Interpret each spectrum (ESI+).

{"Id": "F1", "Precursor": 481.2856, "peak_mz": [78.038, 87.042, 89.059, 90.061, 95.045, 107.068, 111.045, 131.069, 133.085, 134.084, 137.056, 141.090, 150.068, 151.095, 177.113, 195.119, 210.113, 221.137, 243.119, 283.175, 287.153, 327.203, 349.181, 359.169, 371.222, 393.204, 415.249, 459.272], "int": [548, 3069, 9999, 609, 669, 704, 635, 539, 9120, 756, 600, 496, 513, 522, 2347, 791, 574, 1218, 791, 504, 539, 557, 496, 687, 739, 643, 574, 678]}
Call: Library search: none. No confident formula. Fragments with one fitting formula: 133.085 C6H13O3+, 89.059 C4H9O2+. Observed at 204 s.

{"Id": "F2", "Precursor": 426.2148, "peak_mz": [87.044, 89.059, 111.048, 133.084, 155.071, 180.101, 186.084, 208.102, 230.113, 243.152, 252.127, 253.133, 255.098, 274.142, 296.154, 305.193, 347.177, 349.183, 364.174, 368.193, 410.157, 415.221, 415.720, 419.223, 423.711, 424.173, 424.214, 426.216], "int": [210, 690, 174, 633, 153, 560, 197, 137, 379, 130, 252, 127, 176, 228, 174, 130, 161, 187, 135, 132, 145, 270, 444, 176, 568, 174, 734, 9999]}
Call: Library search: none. No confident formula. Fragments with one fitting formula: 89.059 C4H9O2+, 87.044 C4H7O2+. Observed at 183 s.

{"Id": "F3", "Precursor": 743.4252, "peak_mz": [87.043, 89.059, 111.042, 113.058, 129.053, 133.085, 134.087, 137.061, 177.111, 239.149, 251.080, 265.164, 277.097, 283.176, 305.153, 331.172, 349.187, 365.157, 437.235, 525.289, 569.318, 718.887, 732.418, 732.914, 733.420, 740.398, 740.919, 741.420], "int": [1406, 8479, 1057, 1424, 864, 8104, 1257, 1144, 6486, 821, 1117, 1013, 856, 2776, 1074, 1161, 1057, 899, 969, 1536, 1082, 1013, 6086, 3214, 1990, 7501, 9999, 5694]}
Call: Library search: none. No confident formula. Fragments with one fitting formula: 89.059 C4H9O2+, 87.043 C4H7O2+. Observed at 202 s.

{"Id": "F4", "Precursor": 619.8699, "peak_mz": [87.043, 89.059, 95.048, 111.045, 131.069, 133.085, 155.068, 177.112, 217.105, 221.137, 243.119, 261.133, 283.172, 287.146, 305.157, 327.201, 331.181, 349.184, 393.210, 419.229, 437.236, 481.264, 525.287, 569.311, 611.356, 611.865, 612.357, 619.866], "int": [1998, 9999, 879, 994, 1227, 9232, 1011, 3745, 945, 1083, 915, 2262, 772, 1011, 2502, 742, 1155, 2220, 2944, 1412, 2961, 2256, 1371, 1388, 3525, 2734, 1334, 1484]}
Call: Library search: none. No confident formula. Fragments with one fitting formula: 89.059 C4H9O2+, 87.043 C4H7O2+. Observed at 194 s.

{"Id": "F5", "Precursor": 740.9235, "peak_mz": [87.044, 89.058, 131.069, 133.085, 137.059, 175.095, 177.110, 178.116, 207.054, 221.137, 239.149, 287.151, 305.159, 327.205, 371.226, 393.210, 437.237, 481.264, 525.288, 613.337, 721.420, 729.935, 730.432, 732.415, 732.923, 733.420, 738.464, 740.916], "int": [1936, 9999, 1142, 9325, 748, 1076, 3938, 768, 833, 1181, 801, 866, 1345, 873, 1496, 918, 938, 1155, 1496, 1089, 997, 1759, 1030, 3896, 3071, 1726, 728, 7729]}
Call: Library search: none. No confident formula. Fragments with one fitting formula: 133.085 C6H13O3+, 87.044 C4H7O2+. Observed at 205 s.

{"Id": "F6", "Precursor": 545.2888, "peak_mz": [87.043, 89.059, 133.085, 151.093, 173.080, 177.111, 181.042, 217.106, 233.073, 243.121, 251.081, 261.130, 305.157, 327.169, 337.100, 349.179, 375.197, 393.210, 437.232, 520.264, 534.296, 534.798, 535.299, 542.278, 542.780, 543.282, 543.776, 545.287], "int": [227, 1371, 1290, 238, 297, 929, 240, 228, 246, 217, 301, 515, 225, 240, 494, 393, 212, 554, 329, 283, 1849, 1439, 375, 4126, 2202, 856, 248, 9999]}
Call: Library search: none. No confident formula. Fragments with one fitting formula: 89.059 C4H9O2+, 87.043 C4H7O2+. Observed at 185 s.

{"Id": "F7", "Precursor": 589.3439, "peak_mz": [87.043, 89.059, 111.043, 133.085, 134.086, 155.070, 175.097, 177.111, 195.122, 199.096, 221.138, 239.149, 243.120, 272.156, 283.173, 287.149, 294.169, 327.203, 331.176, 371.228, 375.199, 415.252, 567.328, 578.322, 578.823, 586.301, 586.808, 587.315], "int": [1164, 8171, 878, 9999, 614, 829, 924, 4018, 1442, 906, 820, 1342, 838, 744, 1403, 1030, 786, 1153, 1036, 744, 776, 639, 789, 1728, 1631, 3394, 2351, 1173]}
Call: Best ion formula, uncertain: C26H53O14+. A better scan would help confirm this. Confidence 0.82. Observed at 192 s.
Peak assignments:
  415.252: C18H39O10+
  283.173: C12H27O7+
  239.149: C10H23O6+
  221.138: C10H21O5+
  199.096: C10H15O4+
  195.122: C8H19O5+
  177.111: C8H17O4+
  155.070: C8H11O3+
  133.085: C6H13O3+
  111.043: C6H7O2+
  89.059: C4H9O2+
  87.043: C4H7O2+

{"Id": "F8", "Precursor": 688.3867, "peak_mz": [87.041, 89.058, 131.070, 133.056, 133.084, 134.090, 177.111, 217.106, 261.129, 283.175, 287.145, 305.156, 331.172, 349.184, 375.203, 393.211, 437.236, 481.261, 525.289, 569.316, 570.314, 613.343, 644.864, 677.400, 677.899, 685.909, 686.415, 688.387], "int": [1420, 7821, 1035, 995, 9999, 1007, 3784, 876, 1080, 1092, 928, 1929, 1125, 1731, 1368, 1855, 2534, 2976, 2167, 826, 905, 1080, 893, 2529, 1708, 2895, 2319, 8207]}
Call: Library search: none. No confident formula. Fragments with one fitting formula: 131.070 C6H11O3+, 89.058 C4H9O2+. Observed at 200 s.

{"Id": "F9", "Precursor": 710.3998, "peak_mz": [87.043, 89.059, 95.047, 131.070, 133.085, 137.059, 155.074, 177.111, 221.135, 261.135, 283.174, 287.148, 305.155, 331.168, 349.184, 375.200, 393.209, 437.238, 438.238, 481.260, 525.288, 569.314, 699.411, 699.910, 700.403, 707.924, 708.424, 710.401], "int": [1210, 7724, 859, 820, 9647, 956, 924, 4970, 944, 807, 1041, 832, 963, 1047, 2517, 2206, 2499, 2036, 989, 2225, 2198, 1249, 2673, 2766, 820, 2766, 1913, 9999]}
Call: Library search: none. Tentative formulas, best first: C30H66NO13P2+ 0.09. Fragments with one fitting formula: 131.070 C6H11O3+, 89.059 C4H9O2+, 87.043 C4H7O2+. Observed at 202 s.

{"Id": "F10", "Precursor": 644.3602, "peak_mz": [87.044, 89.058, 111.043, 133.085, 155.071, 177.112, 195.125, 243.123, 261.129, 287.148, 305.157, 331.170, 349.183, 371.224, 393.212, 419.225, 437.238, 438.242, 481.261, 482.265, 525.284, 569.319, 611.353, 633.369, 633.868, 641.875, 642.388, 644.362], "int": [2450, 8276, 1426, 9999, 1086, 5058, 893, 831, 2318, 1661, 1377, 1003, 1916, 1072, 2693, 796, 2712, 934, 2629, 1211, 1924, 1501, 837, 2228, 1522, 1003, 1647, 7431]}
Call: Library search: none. No confident formula. Fragments with one fitting formula: 133.085 C6H13O3+, 87.044 C4H7O2+. Observed at 197 s.

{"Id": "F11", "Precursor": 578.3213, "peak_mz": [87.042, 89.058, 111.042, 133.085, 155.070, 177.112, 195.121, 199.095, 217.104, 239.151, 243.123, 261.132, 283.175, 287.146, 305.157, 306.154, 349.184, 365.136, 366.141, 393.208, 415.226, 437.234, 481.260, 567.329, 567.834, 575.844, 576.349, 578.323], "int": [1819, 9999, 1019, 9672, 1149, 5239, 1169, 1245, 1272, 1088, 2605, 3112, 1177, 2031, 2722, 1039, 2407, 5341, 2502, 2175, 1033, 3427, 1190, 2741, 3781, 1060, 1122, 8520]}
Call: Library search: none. No confident formula. Fragments with one fitting formula: 155.070 C8H11O3+. Observed at 190 s.

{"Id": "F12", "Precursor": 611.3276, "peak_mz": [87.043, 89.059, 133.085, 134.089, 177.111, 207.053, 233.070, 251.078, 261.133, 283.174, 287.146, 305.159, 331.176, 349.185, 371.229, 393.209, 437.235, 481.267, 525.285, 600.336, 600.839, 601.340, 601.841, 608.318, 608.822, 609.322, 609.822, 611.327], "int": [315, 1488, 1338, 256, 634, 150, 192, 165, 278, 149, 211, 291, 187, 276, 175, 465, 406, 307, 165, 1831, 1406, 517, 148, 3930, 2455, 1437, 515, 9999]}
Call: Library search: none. No confident formula. Fragments with one fitting formula: 89.059 C4H9O2+, 87.043 C4H7O2+. Observed at 193 s.

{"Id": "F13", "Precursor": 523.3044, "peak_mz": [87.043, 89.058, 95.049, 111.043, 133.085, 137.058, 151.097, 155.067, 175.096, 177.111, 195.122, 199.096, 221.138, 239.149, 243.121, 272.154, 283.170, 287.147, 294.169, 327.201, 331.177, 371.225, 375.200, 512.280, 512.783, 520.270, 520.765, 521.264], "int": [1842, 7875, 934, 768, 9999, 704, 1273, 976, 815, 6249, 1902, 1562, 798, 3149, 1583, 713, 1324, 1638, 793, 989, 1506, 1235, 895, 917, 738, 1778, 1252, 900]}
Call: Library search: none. No confident formula. Fragments with one fitting formula: 95.049 C6H7O+, 87.043 C4H7O2+. Observed at 185 s.

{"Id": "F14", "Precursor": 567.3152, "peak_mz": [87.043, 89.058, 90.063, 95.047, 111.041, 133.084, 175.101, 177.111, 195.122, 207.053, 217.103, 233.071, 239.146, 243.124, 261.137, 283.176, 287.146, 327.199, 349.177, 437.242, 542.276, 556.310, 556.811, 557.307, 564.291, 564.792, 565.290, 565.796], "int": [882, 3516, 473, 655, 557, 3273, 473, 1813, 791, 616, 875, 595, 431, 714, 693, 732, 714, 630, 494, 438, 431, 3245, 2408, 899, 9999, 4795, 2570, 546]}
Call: Best ion formula, uncertain: C25H52NaO10S+. The call may need more than this one scan. Observed at 187 s.

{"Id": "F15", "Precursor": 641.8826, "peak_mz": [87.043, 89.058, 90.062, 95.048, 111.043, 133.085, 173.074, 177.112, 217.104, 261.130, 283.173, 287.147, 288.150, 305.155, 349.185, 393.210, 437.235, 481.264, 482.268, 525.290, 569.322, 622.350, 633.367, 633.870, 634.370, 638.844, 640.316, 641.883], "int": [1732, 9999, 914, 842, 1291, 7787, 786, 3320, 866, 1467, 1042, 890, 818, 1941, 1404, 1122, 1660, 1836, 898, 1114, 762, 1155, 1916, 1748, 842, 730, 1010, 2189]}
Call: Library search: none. No confident formula. Fragments with one fitting formula: 87.043 C4H7O2+. Observed at 197 s.

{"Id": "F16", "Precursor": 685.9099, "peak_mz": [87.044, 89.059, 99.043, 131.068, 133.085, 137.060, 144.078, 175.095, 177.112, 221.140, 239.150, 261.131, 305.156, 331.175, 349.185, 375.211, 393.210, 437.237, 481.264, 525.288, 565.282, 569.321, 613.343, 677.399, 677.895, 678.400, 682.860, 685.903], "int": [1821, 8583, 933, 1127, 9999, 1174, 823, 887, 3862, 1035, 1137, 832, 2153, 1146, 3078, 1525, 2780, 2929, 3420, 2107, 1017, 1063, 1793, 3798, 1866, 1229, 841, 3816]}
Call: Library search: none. No confident formula. Fragments with one fitting formula: 89.059 C4H9O2+, 87.044 C4H7O2+. Observed at 201 s.

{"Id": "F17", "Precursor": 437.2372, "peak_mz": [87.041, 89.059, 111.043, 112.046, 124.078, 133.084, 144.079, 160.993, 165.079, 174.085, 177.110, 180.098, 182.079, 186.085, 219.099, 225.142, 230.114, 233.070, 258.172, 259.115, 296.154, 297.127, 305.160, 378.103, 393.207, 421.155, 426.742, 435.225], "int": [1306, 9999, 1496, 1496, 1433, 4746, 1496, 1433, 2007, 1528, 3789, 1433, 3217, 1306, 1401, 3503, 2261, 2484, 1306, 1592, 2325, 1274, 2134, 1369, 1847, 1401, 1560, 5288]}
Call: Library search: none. No confident formula. Fragments with one fitting formula: 89.059 C4H9O2+. Observed at 187 s.

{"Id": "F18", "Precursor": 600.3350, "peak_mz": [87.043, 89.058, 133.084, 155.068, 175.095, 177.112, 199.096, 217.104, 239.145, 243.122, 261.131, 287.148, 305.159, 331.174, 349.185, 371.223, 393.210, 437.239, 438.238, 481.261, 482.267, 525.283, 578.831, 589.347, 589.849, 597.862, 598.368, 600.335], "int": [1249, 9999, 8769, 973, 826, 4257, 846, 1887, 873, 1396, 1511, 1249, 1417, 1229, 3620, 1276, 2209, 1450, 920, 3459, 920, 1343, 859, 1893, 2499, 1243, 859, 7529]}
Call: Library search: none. No confident formula. Fragments with one fitting formula: 87.043 C4H7O2+. Observed at 193 s.

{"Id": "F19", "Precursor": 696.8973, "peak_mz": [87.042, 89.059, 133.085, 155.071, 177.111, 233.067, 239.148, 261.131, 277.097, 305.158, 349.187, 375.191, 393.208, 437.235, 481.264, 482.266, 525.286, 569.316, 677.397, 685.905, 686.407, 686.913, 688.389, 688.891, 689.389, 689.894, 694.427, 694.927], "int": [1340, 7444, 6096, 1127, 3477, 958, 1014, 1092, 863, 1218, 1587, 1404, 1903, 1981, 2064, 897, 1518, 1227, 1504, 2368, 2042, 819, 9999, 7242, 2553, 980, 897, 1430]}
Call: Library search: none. No confident formula. Fragments with one fitting formula: 89.059 C4H9O2+. Observed at 200 s.

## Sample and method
Species: Homo sapiens
Acquired on: maXis
This injection: material: feces
Dataset: Danone fermentation study
Keywords: fecal, fermentation, fermented foods
Repository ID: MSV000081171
